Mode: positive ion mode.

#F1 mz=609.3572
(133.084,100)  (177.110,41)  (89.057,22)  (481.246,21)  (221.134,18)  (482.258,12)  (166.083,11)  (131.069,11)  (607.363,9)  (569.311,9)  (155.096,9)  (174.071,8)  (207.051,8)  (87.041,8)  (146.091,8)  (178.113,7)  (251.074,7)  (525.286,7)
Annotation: Tentative composition C33H53O10+. This scan alone may not settle the call. Some main peaks are unassigned, so the spectrum may be mixed. RT = 5.0 min

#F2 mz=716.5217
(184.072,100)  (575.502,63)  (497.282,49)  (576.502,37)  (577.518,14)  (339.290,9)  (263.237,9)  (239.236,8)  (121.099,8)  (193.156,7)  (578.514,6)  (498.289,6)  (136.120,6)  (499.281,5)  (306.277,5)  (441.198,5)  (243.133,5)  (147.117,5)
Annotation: Tentative composition C39H75NO8P+. This scan alone may not settle the call. Confidence 0.90. RT = 10.0 min.
Peaks:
577.518 C37H69O4+
575.502 C37H67O4+
306.277 C20H36NO+
263.237 C18H31O+
243.133 C9H24O5P+
239.236 C16H31O+
193.156 C13H21O+
184.072 C5H15NO4P+
147.117 C11H15+

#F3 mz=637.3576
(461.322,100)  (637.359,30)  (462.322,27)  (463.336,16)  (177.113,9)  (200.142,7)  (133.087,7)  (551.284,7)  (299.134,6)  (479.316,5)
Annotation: Tentative composition C32H54NaO11+. This scan alone may not settle the call. Confidence 0.76. RT = 4.8 min.
Peaks:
479.316 C24H47O9+

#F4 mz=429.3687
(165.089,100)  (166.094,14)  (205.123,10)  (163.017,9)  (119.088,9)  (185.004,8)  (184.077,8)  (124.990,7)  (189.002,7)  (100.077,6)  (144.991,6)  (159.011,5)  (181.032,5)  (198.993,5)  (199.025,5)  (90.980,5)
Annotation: Tentative composition C29H49O2+. This scan alone may not settle the call. Confidence 0.82. RT = 8.8 min.
Peaks:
165.089 C10H13O2+

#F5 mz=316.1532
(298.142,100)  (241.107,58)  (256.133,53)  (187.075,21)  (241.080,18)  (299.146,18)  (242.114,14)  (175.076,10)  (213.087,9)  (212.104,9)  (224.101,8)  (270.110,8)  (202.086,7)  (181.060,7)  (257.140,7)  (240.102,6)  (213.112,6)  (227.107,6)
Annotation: Tentatively oxycodone, COc1ccc2c3c1OC1C(=O)CCC4(O)C(C2)N(C)CCC314 (C18H21NO4, [M+H]+). Confidence 0.51. RT = 1.7 min.
Peaks:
298.142 C18H20NO3+ (H2O lost)
270.110 C16H16NO3+ (C2H6O lost)
241.107 C15H15NO2+•
240.102 C15H14NO2+ (C3H8O2 lost)
227.107 C15H15O2+ (C3H7NO2 lost)
212.104 C14H14NO+
202.086 C12H12NO2+
187.075 C12H11O2+
Candidates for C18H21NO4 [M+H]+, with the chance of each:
oxycodone, COc1ccc2c3c1OC1C(=O)CCC4(O)C(C2)N(C)CCC314: 0.51
COc1cc2c(c3c1O3)CC1N(C)CCC23CC(=O)CCC13O: 0.15
COc1ccc2c3c1OCC1C(=O)CCC4(O)C(C2)NCCC314: 0.04
CC1CC(=O)C2Oc3c(O)ccc4c3C23CCN(C)C(C4)C13O: 0.04
other: 0.26

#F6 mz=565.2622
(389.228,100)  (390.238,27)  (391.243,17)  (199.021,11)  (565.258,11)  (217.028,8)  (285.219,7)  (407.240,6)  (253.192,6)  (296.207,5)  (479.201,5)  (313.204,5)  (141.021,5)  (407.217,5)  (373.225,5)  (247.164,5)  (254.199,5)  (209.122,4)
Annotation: Tentative composition C27H42NaO11+. Confidence 0.56. RT = 3.9 min.
Peaks:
565.258 C27H42NaO11+ (precursor)
390.238 C23H34O5+•
247.164 C14H24NaO2+

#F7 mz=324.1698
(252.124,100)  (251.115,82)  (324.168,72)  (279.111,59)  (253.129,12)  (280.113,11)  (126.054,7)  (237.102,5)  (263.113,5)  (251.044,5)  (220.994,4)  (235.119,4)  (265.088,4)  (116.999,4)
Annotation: Tentatively COc1ccc(-c2nc3ccc(C)cn3c2CC(=O)N(C)C)cc1 or a related isomer (C19H21N3O2, [M+H]+). Confidence 0.52. RT = 3.2 min.
Peaks:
324.168 C19H22N3O2+ (precursor)
279.111 C17H15N2O2+ (C2H7N lost)
252.124 C16H16N2O+•
251.115 C16H15N2O+ (C3H7NO lost)
126.054 C6H8NO2+
Candidates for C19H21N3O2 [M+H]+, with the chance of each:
COc1ccc(-c2nc3ccc(C)cn3c2CC(=O)N(C)C)cc1: 0.13
Cc1ccc(-c2[nH]c3cc(=O)c(C)cn3c2CC(=O)N(C)C)cc1: 0.06
Cc1ccc(-c2nc3c(O)cc(C)cn3c2CC(=O)N(C)C)cc1: 0.05
other: 0.76

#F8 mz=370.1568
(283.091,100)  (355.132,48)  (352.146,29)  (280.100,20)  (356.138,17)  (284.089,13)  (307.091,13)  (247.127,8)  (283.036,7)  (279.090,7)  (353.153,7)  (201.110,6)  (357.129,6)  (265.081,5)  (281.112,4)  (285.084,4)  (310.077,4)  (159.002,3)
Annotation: Precursor loses H2O to 352.146. Candidate ion formulas, none certain: C14H25N3NaO7+ 0.25. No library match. RT = 4.0 min

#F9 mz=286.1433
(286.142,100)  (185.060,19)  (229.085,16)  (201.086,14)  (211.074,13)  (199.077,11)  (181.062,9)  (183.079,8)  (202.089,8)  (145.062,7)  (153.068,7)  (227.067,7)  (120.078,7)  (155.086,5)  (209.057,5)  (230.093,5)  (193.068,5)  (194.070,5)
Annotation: Ion C17H20NO3+, likely [M+H]+ of C17H19NO3; structure open. Class: Morphinans. Confidence 0.96. RT = 0.5 min.
Peaks:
286.142 C17H20NO3+ (precursor)
229.085 C14H13O3+ (C3H7N lost)
227.067 C14H11O3+ (C3H9N lost)
211.074 C14H11O2+ (C3H9NO lost)
209.057 C14H9O2+ (C3H11NO lost)
194.070 C14H10O+•
183.079 C13H11O+
181.062 C13H9O+
153.068 C12H9+
Candidates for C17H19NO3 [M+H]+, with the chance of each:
CN1CCC23C4C5=CC1C2C=CC(O)C3OC4=C(O)C=C5: 0.30
CC1C2C=CC(O)C3Oc4c(O)ccc5c4C23CC5N1C: 0.09
other: 0.61

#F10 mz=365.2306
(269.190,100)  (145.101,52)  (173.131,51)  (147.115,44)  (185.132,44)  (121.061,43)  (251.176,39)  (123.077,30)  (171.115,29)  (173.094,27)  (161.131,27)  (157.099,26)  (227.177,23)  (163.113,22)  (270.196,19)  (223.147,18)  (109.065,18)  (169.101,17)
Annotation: Ion C21H33O5+, likely [M+H]+ of C21H32O5; structure open. Class: Steroids and steroid derivatives. Confidence 0.93. RT = 3.9 min.
Peaks:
251.176 C19H23+
227.177 C17H23+
185.132 C14H17+
173.131 C13H17+
173.094 C12H13O+
171.115 C13H15+
161.131 C12H17+
157.099 C12H13+
147.115 C11H15+
145.101 C11H13+
109.065 C7H9O+
Candidates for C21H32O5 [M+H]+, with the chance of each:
20alpha-Dihydrocortisol, CC12CCC(=O)C=C1CCC1C2C(O)CC2(C)C1CCC2(O)C(O)CO: 0.46
CC12C(=CC(=O)CC1O)CCC1C2CCC2(C)C1CCC2(O)C(O)CO: 0.08
other: 0.46

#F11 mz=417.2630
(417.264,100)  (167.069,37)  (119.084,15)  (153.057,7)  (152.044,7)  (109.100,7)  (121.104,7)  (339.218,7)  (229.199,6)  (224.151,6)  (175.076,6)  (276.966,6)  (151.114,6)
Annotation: Fragments with one fitting formula: 119.084 C9H11+, 109.100 C8H13+. No formula scored well. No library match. RT = 5.9 min

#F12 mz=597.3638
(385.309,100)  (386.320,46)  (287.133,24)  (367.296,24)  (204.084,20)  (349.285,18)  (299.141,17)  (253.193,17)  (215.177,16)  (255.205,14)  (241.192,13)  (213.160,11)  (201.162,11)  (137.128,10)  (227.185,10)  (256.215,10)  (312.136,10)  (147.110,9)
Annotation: Tentative composition C32H53O10+. Class: Steroids and steroid derivatives. Confidence 0.59. RT = 4.8 min.
Peaks:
385.309 C26H41O2+
367.296 C26H39O+
299.141 C22H19O+
287.133 C10H23O9+
256.215 C19H28+•
253.193 C19H25+
241.192 C18H25+
215.177 C16H23+
201.162 C15H21+

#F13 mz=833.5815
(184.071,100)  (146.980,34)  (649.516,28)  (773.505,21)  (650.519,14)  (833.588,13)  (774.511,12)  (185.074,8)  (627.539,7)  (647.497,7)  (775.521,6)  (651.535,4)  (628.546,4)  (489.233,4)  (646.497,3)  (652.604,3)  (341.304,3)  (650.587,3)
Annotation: Tentatively the lipid PC 40:7 (C48H82NO8P, [M+H]+). What was isolated is the M+1 isotope of that ion. Confidence 0.68. RT = 7.6 min

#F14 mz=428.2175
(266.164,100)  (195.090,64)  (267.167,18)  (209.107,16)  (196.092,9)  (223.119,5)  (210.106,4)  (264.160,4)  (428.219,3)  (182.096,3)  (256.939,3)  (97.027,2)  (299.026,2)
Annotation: Precursor loses C6H10O5 to 266.164. Candidate ion formulas, none certain: C23H30N3O5+ 0.13. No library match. RT = 2.8 min

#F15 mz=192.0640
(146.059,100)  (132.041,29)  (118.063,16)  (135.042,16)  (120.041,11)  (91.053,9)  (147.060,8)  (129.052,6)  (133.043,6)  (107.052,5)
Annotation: [M+H]+ of C10H9NO3; probably 5-hydroxyindole-3-acetic acid, O=C(O)Cc1c[nH]c2ccc(O)cc12 or a near isomer. Confidence 0.79. RT = 0.5 min.
Peaks:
146.059 C9H8NO+ (CH2O2 lost)
135.042 C8H7O2+ (C2H3NO lost)
91.053 C7H7+
Candidates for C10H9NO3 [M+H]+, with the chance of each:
5-hydroxyindole-3-acetic acid, O=C(O)Cc1c[nH]c2ccc(O)cc12: 0.31
other: 0.69

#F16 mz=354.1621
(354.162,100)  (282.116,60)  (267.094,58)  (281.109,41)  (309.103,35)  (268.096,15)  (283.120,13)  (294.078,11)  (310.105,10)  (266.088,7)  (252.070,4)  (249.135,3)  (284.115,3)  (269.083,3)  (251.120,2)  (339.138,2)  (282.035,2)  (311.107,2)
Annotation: Precursor loses C2H7N to 309.103. Candidate ion formulas, none certain: C20H24N3OS+ 0.65. If right, neutral C20H23N3OS, [M+H]+. Under C20H24N3OS+: fragments: 309.103 C18H17N2OS+, 281.109 C17H17N2S+, 267.094 C16H15N2S+, 249.135 C17H17N2+. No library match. RT = 3.9 min

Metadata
Source: Homo sapiens
Acquired on: maXis
Material: plasma
Project: S aureus infection biomarkers
